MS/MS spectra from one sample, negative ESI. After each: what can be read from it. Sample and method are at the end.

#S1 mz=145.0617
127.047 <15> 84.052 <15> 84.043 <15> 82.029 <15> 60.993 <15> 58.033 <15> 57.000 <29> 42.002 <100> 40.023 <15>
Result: The ion is C5H9N2O3-. This scan alone may not settle the call. Some main peaks are unassigned, so the spectrum may be mixed. It comes off at 363 s.

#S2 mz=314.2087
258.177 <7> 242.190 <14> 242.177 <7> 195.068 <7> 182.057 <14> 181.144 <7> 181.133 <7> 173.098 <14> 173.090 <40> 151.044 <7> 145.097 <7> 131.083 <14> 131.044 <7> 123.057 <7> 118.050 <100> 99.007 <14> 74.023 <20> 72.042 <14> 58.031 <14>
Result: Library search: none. No confident formula. Small ions: 145.097 C6H13N2O2-, 118.050 C4H8NO3-. It comes off at 357 s.

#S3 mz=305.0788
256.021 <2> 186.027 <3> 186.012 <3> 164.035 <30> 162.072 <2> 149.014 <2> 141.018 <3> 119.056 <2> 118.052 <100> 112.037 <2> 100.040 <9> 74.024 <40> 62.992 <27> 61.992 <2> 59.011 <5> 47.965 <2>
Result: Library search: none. No confident formula. Small ions: 100.040 C4H6NO2-, 74.024 C2H4NO2-. Commonly read as 74.024 (glycinate), though other structures fit. It comes off at 361 s.

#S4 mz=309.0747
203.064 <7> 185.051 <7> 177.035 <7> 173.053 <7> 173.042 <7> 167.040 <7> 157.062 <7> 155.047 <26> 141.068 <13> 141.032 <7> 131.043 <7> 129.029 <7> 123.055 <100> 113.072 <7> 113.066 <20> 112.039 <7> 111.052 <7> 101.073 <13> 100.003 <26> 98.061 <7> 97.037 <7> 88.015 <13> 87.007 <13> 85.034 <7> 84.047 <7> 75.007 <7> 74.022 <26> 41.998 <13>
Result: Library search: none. No confident formula. Small ions: 113.072 C5H9N2O-, 101.073 C4H9N2O-, 100.003 C3H2NO3-, 84.047 C4H6NO-. It comes off at 359 s.

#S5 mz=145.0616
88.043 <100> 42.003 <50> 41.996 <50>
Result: Tentative composition C5H9N2O3-. Some main peaks are unassigned, so the spectrum may be mixed. It comes off at 360 s.

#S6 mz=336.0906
294.139 <7> 217.114 <14> 195.050 <100> [C6H11O7-] 177.041 <14> [C6H9O6-] 162.069 <7> 141.022 <7> 129.021 <21> [C2H6FO5-] 110.034 <7> 89.021 <7> [C4H3F2-] 85.025 <7> 75.007 <28> 59.010 <7>
Result: Tentative composition C10H17F3NO8-. Another ion of the same compound would help confirm this. Estimated probability 0.55. It comes off at 357 s.

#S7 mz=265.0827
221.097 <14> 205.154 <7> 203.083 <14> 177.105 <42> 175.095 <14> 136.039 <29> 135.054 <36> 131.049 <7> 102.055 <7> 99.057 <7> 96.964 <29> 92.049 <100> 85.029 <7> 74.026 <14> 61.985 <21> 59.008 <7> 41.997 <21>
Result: The ion is C12H13N2O5-. This scan alone may not settle the call. It comes off at 364 s.

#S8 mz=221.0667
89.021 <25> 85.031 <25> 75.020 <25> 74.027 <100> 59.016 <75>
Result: The ion is C8H13O7-. Some main peaks are unassigned, so the spectrum may be mixed. It comes off at 358 s.

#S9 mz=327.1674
283.179 <3> 237.144 <3> 212.142 <5> 194.128 <3> 186.121 <9> 184.110 <8> 167.085 <5> 159.079 <6> 159.063 <2> 145.070 <2> 143.046 <2> 141.100 <3> 141.075 <2> 141.063 <3> 139.093 <3> 124.037 <9> 115.091 <9> 114.053 <2> 113.079 <23> 113.073 <31> 113.036 <2> 101.070 <2> 98.062 <3> 98.022 <2> 88.040 <100> [C3H6NO2-] 87.049 <2> 80.048 <2> 41.996 <2>
Result: Ion C14H23N4O5-, likely [M-H]- of C14H24N4O5; structure open. Estimated probability 0.77. It comes off at 360 s.

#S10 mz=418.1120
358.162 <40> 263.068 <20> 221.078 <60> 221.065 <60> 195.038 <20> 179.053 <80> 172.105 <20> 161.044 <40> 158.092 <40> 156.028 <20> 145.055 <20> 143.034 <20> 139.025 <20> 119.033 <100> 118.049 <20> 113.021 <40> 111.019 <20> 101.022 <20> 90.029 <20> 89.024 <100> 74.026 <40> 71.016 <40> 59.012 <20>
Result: Tentative composition C14H25ClNO11-. This scan alone may not settle the call. Some main peaks are unassigned, so the spectrum may be mixed. It comes off at 358 s.

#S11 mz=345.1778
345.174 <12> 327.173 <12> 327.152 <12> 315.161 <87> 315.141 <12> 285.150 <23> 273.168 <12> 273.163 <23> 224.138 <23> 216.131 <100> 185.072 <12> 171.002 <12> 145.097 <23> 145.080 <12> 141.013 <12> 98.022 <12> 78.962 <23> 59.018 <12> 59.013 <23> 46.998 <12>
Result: Tentative composition C14H25N4O6-. Some main peaks are unassigned, so the spectrum may be mixed. It comes off at 363 s.

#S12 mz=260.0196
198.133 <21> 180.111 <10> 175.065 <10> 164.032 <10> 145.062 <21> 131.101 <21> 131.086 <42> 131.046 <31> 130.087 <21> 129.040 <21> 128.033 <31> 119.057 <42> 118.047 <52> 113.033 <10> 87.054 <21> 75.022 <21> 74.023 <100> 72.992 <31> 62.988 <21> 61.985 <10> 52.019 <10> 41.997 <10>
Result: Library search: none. No confident formula. Small ions: 72.992 C2HO3-, 52.019 C3H2N-. The spectrum may be mixed. It comes off at 363 s.

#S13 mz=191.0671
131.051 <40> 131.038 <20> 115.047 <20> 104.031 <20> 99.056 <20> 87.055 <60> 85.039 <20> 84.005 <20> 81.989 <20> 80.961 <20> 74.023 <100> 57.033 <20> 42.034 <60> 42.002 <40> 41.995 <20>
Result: Tentative composition C6H11N2O5-. Some main peaks are unassigned, so the spectrum may be mixed. It comes off at 364 s.

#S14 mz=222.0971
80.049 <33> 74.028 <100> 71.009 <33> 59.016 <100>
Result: Tentative composition C8H16NO6-. This scan alone may not settle the call. Some main peaks are unassigned, so the spectrum may be mixed. The spectrum may be mixed. It comes off at 360 s.

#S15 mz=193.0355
113.026 <8> 103.009 <8> 89.025 <8> [C3H5O3-] 85.028 <32> [C4H5O2-] 75.014 <8> 75.007 <8> 72.991 <32> 71.016 <32> 59.014 <100> [C2H3O2-] 57.033 <8> 55.018 <8> [C3H3O-] 44.995 <8> 43.020 <8> 41.001 <8>
Result: The ion is C6H9O7-. This scan alone may not settle the call. Estimated probability 0.98. It comes off at 358 s.

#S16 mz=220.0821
195.046 <3> 129.021 <3> 118.052 <37> [C4H8NO3-] 104.050 <3> 89.021 <3> 85.029 <3> 75.009 <11> [C2H3O3-] 74.024 <100> [C2H4NO2-] 73.030 <5> [C3H5O2-] 72.006 <5> 68.051 <3> 61.993 <5> 59.012 <3>
Result: Tentative composition C8H14NO6-. Estimated probability 0.78. It comes off at 356 s.

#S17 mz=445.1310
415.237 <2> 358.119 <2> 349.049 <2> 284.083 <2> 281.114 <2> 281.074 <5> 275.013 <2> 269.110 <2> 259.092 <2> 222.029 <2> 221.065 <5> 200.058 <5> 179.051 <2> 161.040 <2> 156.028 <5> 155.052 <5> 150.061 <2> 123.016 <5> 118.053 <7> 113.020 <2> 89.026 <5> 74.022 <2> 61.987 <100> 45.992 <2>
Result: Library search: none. No confident formula. It comes off at 358 s.

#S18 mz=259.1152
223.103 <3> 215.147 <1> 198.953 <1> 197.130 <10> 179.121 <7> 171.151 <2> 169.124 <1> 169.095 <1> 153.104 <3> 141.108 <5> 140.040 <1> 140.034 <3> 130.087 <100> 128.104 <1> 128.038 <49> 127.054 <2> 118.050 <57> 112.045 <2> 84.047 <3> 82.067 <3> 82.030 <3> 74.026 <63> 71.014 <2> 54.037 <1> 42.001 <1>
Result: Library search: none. Formula candidates: C7H19N2O8- (56% of fragment height). It comes off at 361 s.

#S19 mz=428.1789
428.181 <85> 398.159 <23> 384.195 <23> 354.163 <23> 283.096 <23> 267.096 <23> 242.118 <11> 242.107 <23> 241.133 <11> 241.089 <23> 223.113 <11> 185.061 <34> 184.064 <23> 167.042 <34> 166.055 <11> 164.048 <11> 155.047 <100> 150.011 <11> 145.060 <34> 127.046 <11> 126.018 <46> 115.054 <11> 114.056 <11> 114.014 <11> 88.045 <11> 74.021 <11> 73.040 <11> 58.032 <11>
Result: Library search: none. No confident formula. Small ions: 114.056 C5H8NO2-, 73.040 C2H5N2O-. It comes off at 362 s.

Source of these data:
Species: Homo sapiens
Mass spectrometer: ABI Sciex 6600 TripleTOF
This injection: genotype: wild type; material: Cultured cells; strain: PLC/PRF/5 (PLC) hepatocellular carcinoma cell line; chromatography: HILIC; ACQUITY UPLC BEH Amide (100 x 2.1mm,1.7um)
Dataset: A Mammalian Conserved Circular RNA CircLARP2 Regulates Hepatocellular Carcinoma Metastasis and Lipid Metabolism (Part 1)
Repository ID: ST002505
